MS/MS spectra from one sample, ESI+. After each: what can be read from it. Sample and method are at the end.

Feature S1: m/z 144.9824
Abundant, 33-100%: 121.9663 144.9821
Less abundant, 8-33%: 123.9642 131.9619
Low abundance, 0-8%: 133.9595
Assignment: Likely inorganic or metal-containing ion. Estimated probability 0.80. Retention 634 s.

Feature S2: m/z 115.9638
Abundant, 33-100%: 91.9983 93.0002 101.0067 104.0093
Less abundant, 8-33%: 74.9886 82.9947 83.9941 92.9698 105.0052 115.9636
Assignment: Likely inorganic or metal-containing ion. A better scan would help confirm this. Estimated probability 0.51. Retention 638 s.

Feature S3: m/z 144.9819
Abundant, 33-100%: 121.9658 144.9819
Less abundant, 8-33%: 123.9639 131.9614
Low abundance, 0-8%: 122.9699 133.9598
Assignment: Likely inorganic or metal-containing ion. Estimated probability 0.80. Retention 635 s.

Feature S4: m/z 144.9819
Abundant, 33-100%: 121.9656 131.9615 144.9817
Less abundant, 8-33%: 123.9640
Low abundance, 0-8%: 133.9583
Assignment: Likely inorganic or metal-containing ion. Estimated probability 0.80. Retention 641 s.

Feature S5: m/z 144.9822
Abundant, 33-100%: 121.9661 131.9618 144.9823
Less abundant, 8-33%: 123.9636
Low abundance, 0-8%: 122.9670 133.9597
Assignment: Likely inorganic or metal-containing ion. Estimated probability 0.80. Retention 632 s.

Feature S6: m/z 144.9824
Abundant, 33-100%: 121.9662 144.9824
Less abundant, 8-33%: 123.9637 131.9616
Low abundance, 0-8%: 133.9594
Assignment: Likely inorganic or metal-containing ion. Estimated probability 0.80. Retention 629 s.

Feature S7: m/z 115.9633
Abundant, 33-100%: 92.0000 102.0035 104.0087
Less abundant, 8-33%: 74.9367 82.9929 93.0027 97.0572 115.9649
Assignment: Likely inorganic or metal-containing ion. A better scan would help confirm this. Estimated probability 0.68. Retention 636 s.

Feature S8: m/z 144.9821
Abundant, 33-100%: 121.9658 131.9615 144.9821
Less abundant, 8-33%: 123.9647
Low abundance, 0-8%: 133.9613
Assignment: Likely inorganic or metal-containing ion. Estimated probability 0.80. Retention 638 s.

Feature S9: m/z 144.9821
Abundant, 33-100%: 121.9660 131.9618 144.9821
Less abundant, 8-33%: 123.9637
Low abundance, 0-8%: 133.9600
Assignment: Likely inorganic or metal-containing ion. Estimated probability 0.80. Retention 636 s.

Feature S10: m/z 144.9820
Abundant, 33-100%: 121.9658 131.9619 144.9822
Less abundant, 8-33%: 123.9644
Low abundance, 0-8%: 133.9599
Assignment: Likely inorganic or metal-containing ion. Estimated probability 0.80. Retention 630 s.

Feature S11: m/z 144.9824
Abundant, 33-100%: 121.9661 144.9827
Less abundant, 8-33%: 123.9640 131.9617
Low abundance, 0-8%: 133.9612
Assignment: Likely inorganic or metal-containing ion. Estimated probability 0.80. Retention 637 s.

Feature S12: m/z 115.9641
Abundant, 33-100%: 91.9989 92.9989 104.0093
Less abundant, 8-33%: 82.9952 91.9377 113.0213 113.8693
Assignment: Likely inorganic or metal-containing ion. A better scan would help confirm this. Estimated probability 0.69. Retention 629 s.

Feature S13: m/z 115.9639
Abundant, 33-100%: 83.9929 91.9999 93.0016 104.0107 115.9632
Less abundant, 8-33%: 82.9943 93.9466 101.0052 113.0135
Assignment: Likely inorganic or metal-containing ion. A better scan would help confirm this. Estimated probability 0.66. Retention 638 s.

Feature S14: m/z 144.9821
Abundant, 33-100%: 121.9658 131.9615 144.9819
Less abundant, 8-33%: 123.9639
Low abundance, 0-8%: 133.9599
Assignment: Likely inorganic or metal-containing ion. Estimated probability 0.80. Retention 632 s.

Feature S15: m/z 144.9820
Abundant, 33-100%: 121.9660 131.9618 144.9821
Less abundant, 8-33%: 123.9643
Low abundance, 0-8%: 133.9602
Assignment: Likely inorganic or metal-containing ion. Estimated probability 0.80. Retention 631 s.

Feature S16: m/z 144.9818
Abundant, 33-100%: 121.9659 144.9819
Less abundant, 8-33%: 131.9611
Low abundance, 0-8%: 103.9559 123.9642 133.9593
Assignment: Likely inorganic or metal-containing ion. Estimated probability 0.80. Retention 631 s.

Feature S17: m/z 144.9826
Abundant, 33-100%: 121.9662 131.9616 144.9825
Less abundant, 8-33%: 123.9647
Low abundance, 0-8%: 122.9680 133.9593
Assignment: Tentative composition C5H2N2NaS+. A better scan would help confirm this. Much of the strong signal is not assigned to this ion. Retention 633 s.

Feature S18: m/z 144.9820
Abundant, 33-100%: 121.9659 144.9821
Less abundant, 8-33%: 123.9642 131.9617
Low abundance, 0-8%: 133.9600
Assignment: Likely inorganic or metal-containing ion. Estimated probability 0.80. Retention 639 s.

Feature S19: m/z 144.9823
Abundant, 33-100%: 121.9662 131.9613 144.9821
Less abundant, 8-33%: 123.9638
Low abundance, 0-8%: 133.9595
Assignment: Likely inorganic or metal-containing ion. Estimated probability 0.80. Retention 637 s.

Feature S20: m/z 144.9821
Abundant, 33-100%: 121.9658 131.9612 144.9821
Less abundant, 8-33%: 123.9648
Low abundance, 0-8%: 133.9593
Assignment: Likely inorganic or metal-containing ion. Estimated probability 0.80. Retention 640 s.

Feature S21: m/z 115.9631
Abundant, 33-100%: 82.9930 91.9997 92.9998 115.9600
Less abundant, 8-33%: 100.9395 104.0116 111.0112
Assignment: Likely inorganic or metal-containing ion. A better scan would help confirm this. Estimated probability 0.74. Retention 634 s.

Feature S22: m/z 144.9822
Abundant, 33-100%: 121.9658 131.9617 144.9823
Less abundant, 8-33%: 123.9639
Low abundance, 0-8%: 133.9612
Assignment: Likely inorganic or metal-containing ion. Estimated probability 0.80. Retention 635 s.

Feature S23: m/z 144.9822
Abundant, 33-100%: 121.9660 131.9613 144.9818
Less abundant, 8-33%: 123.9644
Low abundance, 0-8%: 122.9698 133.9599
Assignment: Likely inorganic or metal-containing ion. Estimated probability 0.80. Retention 640 s.

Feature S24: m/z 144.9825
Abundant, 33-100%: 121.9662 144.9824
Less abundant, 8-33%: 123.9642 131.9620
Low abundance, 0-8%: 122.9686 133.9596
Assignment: Likely inorganic or metal-containing ion. Estimated probability 0.80. Retention 633 s.

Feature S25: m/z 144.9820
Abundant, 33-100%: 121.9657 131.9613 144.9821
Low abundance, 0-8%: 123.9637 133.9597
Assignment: Likely inorganic or metal-containing ion. Estimated probability 0.80. Retention 630 s.

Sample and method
Species: Citrus sinensis
Acquired on: maXis 4G
Material: leaf
Strain: Valencia orange
Extract: ethanol
Project: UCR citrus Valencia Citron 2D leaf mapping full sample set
